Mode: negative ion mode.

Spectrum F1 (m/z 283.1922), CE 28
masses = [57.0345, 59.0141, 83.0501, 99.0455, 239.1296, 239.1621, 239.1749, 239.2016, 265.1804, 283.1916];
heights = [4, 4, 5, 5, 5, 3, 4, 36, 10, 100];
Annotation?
C16H27O4-; most likely C16H28O4 as [M-H]-. No structure assigned. Confidence 0.89. The spectrum may be mixed. Retention time: 638 s.
Peaks:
  m/z 57.0345 C3H5O-
  m/z 59.0141 C2H3O2-
  m/z 83.0501 C5H7O-
  m/z 99.0455 C5H7O2- (loss of C11H20O2)
  m/z 239.1296 C13H19O4- (loss of C3H8)
  m/z 239.2016 C15H27O2- (loss of CO2)
  m/z 265.1804 C16H25O3- (loss of H2O)
  m/z 283.1916 C16H27O4- precursor

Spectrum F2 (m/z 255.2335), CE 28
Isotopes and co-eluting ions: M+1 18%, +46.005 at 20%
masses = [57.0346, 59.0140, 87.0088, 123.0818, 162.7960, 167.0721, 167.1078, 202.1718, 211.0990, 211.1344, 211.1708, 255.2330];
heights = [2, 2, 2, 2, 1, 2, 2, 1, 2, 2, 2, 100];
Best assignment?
C16H31O2-; most likely C16H32O2 as [M-H]-. No structure assigned. Retention time: 641 s.

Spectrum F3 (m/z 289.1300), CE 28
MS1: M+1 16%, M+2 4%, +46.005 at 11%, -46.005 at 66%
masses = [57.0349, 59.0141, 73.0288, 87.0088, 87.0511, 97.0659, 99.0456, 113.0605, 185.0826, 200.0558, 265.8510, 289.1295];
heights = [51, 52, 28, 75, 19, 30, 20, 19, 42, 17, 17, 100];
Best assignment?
Best ion formula, uncertain: C13H21O7-. Confidence 0.73. Retention time: 637 s.
Peaks:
  m/z 57.0349 C3H5O-
  m/z 59.0141 C2H3O2-
  m/z 73.0288 C3H5O2-
  m/z 87.0088 C3H3O3-
  m/z 97.0659 C6H9O- (loss of C7H12O6)
  m/z 99.0456 C5H7O2- (loss of C8H14O5)
  m/z 113.0605 C6H9O2- (loss of C7H12O5)
  m/z 185.0826 C9H13O4- (loss of C4H8O3)
  m/z 289.1295 C13H21O7- precursor

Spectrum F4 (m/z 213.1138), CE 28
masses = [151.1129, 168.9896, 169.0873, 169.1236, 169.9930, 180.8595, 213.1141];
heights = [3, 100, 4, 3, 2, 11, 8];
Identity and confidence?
Best ion formula, uncertain: C11H17O4-. Another ion of the same compound would help confirm this. Some main peaks are unassigned, so the spectrum may be mixed. The spectrum may be mixed. Retention time: 641 s.

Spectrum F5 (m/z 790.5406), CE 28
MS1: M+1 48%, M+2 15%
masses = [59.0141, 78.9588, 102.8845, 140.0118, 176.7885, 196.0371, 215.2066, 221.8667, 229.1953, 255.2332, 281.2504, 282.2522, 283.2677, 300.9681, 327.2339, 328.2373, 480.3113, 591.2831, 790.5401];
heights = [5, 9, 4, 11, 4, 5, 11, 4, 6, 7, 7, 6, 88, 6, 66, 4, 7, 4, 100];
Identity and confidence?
Ion formula C45H77NO8P-; adduct and structure open. Retention time: 640 s.

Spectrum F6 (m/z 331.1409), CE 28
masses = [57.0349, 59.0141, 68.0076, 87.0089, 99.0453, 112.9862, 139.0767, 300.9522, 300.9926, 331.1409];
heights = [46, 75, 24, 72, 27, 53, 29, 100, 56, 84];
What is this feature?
Best ion formula, uncertain: C15H23O8-. This scan alone may not settle the call. Confidence 0.77. The spectrum may be mixed. Retention time: 642 s.
Peaks:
  m/z 57.0349 C3H5O-
  m/z 59.0141 C2H3O2-
  m/z 87.0089 C3H3O3-
  m/z 99.0453 C5H7O2-
  m/z 139.0767 C8H11O2- (loss of C7H12O6)
  m/z 331.1409 C15H23O8- precursor

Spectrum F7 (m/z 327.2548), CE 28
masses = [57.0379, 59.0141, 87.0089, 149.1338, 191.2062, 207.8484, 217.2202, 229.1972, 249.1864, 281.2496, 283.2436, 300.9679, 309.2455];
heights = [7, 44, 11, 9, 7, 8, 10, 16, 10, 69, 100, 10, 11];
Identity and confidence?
Ion formula C19H35O4-; adduct and structure open. Confidence 1.00. The spectrum may be mixed. Retention time: 638 s.
Peaks:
  m/z 59.0141 C2H3O2-
  m/z 87.0089 C3H3O3-
  m/z 149.1338 C11H17- (loss of C8H18O4)
  m/z 229.1972 C17H25- (loss of C2H10O4)
  m/z 249.1864 C16H25O2- (loss of C3H10O2)
  m/z 281.2496 C18H33O2- (loss of CH2O2)

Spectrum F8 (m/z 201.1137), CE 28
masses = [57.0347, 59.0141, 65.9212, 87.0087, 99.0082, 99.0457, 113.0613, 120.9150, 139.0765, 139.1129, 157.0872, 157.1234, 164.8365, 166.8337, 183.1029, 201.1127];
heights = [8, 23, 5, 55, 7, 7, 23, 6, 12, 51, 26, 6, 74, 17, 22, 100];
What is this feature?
Ion formula C10H17O4-; adduct and structure open. Confidence 0.97. The spectrum may be mixed. Retention time: 636 s.
Peaks:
  m/z 57.0347 C3H5O- (loss of C7H12O3)
  m/z 59.0141 C2H3O2- (loss of C8H14O2)
  m/z 87.0087 C3H3O3- (loss of C7H14O)
  m/z 99.0082 C4H3O3- (loss of C6H14O)
  m/z 99.0457 C5H7O2- (loss of C5H10O2)
  m/z 113.0613 C6H9O2- (loss of C4H8O2)
  m/z 139.0765 C8H11O2- (loss of C2H6O2)
  m/z 139.1129 C9H15O- (loss of CH2O3)
  m/z 157.0872 C8H13O3- (loss of C2H4O)
  m/z 157.1234 C9H17O2- (loss of CO2)
  m/z 183.1029 C10H15O3- (loss of H2O)
  m/z 201.1127 C10H17O4- precursor

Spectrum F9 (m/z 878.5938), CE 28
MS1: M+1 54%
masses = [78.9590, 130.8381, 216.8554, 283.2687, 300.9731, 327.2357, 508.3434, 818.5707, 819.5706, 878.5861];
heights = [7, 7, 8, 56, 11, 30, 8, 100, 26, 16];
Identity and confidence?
C49H85NO10P-; most likely C48H84NO8P as [M+HCOO]-. No structure assigned. Retention time: 637 s.

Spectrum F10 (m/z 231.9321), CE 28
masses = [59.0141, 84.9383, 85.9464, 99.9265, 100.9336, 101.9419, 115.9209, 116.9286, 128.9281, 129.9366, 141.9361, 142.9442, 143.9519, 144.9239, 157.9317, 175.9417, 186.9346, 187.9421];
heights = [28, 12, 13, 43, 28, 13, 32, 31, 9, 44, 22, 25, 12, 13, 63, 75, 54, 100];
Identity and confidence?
Reads as inorganic or metal-containing ion. Confidence 0.80. Retention time: 642 s.

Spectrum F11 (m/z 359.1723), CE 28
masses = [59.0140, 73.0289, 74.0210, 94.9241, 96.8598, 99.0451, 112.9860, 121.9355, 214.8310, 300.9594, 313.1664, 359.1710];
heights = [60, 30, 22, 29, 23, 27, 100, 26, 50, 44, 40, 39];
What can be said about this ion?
Precursor loses CH2O2 to 313.1664. Low-mass fragments fit 99.0451 C5H7O2-, 59.0140 C2H3O2-. The spectrum may be mixed. Retention time: 637 s.

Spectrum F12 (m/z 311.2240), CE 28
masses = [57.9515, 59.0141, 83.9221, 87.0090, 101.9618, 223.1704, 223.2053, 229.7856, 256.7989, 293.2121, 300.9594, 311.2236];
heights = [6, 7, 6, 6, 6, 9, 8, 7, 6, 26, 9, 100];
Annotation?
C18H31O4-; most likely C18H32O4 as [M-H]-. No structure assigned. This scan alone may not settle the call. Confidence 0.81. The spectrum may be mixed. Retention time: 640 s.
Peaks:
  m/z 59.0141 C2H3O2-
  m/z 87.0090 C3H3O3-
  m/z 223.1704 C14H23O2- (loss of C4H8O2)
  m/z 293.2121 C18H29O3- (loss of H2O)
  m/z 311.2236 C18H31O4- precursor

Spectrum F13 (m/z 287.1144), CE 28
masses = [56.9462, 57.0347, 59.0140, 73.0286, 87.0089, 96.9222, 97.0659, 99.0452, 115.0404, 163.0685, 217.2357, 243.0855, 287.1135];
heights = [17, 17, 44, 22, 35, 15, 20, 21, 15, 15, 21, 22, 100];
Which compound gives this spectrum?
Best ion formula, uncertain: C13H19O7-. Another ion of the same compound would help confirm this. Confidence 0.78. The spectrum may be mixed. Retention time: 641 s.
Peaks:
  m/z 57.0347 C3H5O-
  m/z 59.0140 C2H3O2-
  m/z 87.0089 C3H3O3-
  m/z 97.0659 C6H9O- (loss of C7H10O6)
  m/z 99.0452 C5H7O2- (loss of C8H12O5)
  m/z 115.0404 C5H7O3- (loss of C8H12O4)
  m/z 287.1135 C13H19O7- precursor

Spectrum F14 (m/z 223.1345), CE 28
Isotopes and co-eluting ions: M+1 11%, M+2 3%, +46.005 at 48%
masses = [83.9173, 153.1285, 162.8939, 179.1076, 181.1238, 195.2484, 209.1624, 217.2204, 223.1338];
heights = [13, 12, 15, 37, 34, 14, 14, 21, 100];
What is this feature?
Best ion formula, uncertain: C13H19O3-. Confidence 0.84. Retention time: 639 s.
Peaks:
  m/z 153.1285 C10H17O- (loss of C3H2O2)
  m/z 179.1076 C11H15O2- (loss of C2H4O)
  m/z 181.1238 C11H17O2- (loss of C2H2O)
  m/z 223.1338 C13H19O3- precursor

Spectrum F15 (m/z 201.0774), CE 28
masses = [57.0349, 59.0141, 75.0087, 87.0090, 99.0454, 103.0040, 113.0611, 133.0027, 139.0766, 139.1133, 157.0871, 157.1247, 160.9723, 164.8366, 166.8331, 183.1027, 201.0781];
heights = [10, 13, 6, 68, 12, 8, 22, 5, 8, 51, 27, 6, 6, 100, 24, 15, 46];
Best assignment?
Best ion formula, uncertain: C9H13O5-. This spectrum alone may not be enough to confirm it. The spectrum may be mixed. Retention time: 636 s.

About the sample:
Species: Mus musculus
MS platform: Thermo Q Exactive HF hybrid Orbitrap
Preparation in this study: Liver homogenised in PBS, SPLASH internal standards, Bligh-Dyer extraction, resuspended in methanol:chloroform 9:1; Vanquish UHPLC with Q Exactive HF, data-dependent acquisition, positive and negative ESI.
Material: liver
Medium: standard chow diet
Project: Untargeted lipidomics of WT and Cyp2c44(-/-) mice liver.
